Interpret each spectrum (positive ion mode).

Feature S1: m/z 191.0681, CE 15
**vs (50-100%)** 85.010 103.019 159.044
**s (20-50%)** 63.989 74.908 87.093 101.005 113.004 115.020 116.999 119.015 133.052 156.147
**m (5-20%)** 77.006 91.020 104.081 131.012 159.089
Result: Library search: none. No formula scored well. RT = 6.1 min

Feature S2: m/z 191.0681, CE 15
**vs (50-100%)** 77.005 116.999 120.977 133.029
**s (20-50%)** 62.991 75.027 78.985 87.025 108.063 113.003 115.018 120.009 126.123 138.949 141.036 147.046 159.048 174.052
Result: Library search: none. No formula scored well. RT = 6.1 min

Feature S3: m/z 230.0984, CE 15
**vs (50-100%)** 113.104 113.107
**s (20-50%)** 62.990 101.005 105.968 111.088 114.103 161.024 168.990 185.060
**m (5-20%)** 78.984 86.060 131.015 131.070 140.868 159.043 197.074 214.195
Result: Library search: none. No formula scored well. RT = 6.1 min

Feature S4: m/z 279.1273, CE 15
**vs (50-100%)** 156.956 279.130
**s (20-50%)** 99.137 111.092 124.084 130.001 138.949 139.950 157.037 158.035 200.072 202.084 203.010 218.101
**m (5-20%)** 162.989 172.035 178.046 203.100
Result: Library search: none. No formula scored well. RT = 6.1 min

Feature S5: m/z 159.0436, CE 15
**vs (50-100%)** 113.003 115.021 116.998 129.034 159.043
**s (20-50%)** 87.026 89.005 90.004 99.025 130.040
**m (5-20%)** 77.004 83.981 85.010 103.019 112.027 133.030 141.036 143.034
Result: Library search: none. No formula scored well. Precursor loses CH2O to 129.034. RT = 6.2 min

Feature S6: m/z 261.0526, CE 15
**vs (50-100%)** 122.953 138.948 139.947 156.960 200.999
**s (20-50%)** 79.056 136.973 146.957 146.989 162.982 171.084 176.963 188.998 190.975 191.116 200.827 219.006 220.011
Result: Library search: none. No formula scored well. Precursor loses C3H6 to 219.006. RT = 6.2 min

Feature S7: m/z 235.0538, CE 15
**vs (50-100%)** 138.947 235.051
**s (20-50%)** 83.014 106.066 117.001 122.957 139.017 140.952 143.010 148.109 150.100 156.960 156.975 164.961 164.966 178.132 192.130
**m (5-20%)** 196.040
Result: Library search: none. No formula scored well. RT = 6.2 min

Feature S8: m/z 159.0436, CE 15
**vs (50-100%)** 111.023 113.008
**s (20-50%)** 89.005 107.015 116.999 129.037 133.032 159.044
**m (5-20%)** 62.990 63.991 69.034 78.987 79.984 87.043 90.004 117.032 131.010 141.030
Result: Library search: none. No formula scored well. Precursor loses C2H2O to 117.032. RT = 6.2 min

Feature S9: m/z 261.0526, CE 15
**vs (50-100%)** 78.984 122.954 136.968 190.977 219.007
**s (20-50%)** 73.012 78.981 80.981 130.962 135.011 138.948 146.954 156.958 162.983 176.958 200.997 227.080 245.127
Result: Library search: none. No formula scored well. Precursor loses C3H6 to 219.007. RT = 6.2 min

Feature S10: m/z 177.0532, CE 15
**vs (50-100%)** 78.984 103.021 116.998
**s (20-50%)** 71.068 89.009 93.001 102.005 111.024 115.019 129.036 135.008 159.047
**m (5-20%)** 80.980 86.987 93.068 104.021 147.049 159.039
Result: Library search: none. No formula scored well. Precursor loses C3H6 to 135.008. RT = 6.2 min

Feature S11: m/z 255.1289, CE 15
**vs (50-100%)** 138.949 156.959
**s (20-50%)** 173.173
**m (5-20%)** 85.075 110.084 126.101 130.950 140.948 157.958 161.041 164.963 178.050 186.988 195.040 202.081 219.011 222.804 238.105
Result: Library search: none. No formula scored well. RT = 6.2 min

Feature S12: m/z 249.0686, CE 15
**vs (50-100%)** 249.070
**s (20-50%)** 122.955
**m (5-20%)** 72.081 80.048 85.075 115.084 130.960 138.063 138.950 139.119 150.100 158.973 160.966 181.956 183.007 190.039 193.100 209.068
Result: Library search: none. No formula scored well. RT = 6.2 min

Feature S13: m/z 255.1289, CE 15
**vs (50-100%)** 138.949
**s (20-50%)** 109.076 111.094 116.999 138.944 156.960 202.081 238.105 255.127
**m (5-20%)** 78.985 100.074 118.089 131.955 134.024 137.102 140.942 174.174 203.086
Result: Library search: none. No formula scored well. RT = 6.2 min

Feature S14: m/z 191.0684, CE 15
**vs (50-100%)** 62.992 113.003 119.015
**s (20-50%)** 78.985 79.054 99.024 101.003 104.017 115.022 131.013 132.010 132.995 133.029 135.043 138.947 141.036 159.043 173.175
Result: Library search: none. No formula scored well. Precursor loses CH4O to 159.043. RT = 6.3 min

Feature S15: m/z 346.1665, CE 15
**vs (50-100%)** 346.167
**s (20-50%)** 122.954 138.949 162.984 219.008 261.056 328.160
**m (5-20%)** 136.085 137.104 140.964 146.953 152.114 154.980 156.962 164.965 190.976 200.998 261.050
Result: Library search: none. No formula scored well. RT = 6.3 min

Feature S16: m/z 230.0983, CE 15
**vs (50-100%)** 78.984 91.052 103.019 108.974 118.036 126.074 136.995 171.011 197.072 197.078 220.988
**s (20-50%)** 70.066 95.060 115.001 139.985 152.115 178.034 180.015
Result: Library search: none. No formula scored well. RT = 6.3 min

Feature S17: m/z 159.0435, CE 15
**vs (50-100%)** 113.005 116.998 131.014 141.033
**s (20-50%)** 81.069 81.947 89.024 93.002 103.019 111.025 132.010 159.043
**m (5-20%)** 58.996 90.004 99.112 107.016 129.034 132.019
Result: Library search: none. No formula scored well. Precursor loses H2O to 141.033, CH2O to 129.034. RT = 6.3 min

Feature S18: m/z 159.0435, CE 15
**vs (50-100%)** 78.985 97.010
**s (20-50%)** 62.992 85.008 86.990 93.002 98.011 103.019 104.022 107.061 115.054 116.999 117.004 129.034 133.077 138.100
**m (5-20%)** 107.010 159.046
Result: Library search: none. No formula scored well. Precursor loses CH2O to 129.034, CO2 to 115.054. RT = 6.4 min

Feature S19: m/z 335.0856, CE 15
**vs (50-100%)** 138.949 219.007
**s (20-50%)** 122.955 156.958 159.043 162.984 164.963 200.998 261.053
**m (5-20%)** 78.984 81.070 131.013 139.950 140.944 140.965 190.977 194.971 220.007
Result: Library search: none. No formula scored well. RT = 6.4 min

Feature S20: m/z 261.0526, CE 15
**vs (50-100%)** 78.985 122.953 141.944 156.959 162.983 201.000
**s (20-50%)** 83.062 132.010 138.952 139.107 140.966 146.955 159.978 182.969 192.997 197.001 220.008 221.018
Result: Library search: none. No formula scored well. Precursor loses C5H7NO3 to 132.010. RT = 6.4 min

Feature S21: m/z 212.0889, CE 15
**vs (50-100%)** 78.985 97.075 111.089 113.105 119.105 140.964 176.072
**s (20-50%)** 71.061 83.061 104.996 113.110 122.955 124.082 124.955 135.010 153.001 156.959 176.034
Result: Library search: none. No formula scored well. RT = 6.4 min

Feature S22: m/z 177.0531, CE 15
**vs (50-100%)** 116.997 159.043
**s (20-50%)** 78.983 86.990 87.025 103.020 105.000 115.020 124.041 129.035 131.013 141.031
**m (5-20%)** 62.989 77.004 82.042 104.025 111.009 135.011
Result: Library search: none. No formula scored well. Precursor loses H2O to 159.043, 2 H2O to 141.031. RT = 6.4 min

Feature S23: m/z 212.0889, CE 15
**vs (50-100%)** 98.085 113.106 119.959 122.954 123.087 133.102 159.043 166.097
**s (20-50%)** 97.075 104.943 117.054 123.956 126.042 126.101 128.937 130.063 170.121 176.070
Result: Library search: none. No formula scored well. RT = 6.4 min

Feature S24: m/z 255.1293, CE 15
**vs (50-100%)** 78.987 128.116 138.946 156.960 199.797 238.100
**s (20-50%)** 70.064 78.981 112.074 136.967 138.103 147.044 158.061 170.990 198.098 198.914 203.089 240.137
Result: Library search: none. No formula scored well. Precursor loses NH3 to 238.100. RT = 6.4 min

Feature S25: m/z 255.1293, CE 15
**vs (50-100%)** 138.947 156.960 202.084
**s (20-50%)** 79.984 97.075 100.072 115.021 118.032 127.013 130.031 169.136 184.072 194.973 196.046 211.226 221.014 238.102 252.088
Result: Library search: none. No formula scored well. Precursor loses NH3 to 238.102. RT = 6.4 min

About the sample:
Instrument: Waters SYNAPT G2-S
